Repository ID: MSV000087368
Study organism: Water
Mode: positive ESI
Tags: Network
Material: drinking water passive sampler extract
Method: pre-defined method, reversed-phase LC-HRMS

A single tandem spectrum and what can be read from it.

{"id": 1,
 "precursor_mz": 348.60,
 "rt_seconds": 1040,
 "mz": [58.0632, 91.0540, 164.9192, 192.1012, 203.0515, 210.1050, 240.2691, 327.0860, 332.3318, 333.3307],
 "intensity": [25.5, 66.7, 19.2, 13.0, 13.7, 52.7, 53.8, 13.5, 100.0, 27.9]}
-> By mass alone: 91.0540 C7H7+. Commonly read as 91.0540 (benzyl or tropylium), though other structures fit.
